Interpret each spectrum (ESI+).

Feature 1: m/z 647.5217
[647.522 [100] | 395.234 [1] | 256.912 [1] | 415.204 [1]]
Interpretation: Composition C38H72NaO6+; not identified further. Another ion of the same compound would help confirm this. The spectrum may be mixed. tR 924 s. CE 23.

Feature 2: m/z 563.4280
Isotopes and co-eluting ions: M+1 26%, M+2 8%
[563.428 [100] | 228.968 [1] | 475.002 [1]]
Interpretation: Ion formula probably C32H60NaO6+. This scan alone may not settle the call. tR 935 s. CE 23.

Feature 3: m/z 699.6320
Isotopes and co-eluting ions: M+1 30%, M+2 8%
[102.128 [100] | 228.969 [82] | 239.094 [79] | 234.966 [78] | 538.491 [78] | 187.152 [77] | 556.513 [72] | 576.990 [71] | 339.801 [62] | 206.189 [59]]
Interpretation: Ion formula probably C42H84NO6+. The selected precursor is its M+1 isotope peak. tR 923 s. CE 23.

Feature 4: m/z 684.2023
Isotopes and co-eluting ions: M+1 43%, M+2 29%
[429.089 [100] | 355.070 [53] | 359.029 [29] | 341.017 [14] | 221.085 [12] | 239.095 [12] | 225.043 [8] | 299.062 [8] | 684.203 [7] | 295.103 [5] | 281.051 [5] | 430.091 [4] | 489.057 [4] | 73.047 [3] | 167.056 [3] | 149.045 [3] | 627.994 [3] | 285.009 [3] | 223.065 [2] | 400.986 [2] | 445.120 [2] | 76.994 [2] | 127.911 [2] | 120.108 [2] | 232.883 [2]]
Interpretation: Reads as siloxane background ion. tR 921 s. CE 23.

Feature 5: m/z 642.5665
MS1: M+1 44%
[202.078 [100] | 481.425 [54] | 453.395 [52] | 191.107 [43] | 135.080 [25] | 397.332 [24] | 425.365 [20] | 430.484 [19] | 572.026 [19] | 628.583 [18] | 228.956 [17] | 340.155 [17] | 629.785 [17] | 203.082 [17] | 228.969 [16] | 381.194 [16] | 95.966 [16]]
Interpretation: Composition C38H76NO6+; not identified further. tR 944 s. CE 23.

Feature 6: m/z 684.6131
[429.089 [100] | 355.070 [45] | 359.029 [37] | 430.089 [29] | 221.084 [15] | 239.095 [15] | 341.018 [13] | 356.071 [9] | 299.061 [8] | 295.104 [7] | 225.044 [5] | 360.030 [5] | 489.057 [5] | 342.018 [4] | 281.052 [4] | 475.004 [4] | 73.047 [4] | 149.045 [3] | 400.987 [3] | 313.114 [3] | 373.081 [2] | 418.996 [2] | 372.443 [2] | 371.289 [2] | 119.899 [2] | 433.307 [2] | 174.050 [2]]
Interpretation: Reads as siloxane background ion. The spectrum may be mixed. tR 944 s. CE 23.

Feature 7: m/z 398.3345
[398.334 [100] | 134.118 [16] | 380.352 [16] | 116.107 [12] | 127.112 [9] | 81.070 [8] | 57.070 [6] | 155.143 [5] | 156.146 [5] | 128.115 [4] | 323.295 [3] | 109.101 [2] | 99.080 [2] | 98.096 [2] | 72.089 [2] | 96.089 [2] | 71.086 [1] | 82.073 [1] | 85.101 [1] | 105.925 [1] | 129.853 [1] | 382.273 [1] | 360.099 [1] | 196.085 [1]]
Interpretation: Composition C24H45O4+; not identified further. The selected precursor is its M+1 isotope peak. The spectrum may be mixed. tR 944 s. CE 23.

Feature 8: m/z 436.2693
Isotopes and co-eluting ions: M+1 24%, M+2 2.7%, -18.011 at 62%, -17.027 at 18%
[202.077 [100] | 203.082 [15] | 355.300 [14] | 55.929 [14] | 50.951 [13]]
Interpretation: Ion formula probably C24H38NO6+. This scan alone may not settle the call. tR 930 s. CE 23.

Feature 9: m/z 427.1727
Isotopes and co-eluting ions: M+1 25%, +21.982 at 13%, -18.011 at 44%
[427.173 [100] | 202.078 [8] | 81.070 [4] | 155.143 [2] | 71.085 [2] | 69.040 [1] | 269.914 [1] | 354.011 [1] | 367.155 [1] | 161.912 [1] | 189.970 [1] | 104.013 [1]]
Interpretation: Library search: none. No confident formula. tR 945 s. CE 23.

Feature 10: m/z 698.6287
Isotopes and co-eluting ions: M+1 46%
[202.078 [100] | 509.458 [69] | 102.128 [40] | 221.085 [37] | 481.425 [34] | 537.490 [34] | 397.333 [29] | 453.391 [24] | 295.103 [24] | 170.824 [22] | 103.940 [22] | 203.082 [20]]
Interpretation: Composition C42H84NO6+; not identified further. tR 946 s. CE 23.

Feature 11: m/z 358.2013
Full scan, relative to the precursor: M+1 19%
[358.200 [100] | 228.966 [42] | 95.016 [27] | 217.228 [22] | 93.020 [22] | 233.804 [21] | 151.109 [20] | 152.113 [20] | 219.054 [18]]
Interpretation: Ion formula probably C21H28NO4+. This scan alone may not settle the call. tR 940 s. CE 23.

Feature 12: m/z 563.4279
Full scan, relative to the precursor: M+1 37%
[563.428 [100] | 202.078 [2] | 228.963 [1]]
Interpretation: Composition C32H60NaO6+; not identified further. Another ion of the same compound would help confirm this. tR 945 s. CE 23.

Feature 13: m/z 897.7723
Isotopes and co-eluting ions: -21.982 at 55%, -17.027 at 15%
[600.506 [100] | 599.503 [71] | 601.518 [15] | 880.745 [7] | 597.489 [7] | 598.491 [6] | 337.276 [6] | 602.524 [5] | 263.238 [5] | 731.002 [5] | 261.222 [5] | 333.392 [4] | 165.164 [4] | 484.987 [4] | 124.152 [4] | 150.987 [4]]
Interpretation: Composition C57H102NO6+; not identified further. The selected precursor is its M+1 isotope peak. tR 922 s. CE 23.

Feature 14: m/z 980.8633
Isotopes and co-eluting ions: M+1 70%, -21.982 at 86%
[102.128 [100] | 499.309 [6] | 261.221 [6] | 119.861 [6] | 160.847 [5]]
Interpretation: Ion formula probably C63H114NO6+. tR 931 s. CE 23.

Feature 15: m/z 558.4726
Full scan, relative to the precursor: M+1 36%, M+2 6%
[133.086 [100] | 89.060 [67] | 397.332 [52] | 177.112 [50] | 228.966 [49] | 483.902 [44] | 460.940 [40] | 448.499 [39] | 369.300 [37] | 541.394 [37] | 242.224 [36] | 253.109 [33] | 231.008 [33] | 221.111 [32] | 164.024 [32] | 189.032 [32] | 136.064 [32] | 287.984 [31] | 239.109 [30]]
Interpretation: Ion formula probably C32H64NO6+. tR 923 s. CE 23.

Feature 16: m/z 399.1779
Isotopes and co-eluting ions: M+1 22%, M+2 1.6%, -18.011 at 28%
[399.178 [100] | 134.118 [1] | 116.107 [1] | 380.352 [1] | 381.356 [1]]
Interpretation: Ion formula probably C21H28NaO6+. Another ion of the same compound would help confirm this. tR 939 s. CE 23.

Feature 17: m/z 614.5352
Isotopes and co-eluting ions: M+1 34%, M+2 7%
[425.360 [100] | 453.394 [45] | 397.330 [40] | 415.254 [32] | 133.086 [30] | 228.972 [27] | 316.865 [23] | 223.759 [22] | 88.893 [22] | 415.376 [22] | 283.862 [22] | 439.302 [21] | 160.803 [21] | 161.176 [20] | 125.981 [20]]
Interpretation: Ion formula probably C36H72NO6+. tR 941 s. CE 23.

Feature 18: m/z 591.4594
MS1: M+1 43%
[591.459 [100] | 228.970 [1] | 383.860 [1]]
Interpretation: Ion formula probably C34H64NaO6+. This scan alone may not settle the call. tR 926 s. CE 23.

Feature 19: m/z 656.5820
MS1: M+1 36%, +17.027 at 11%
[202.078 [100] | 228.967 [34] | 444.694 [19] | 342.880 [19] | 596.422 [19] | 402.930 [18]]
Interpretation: Ion formula probably C39H78NO6+. Much of the strong signal is not assigned to this ion. tR 929 s. CE 23.

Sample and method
Organism: Homo sapiens
MS platform: Thermo Orbitrap Exploris 240
Preparation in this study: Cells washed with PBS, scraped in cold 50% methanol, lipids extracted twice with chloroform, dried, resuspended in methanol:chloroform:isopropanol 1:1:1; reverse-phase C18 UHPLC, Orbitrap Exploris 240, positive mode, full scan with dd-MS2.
Sample: material: cultured fibroblast cells; time: 24 hours post infection; treatment: mock infection; strain: HFF-hTERT fibroblasts; infection status: Uninfected
Dataset: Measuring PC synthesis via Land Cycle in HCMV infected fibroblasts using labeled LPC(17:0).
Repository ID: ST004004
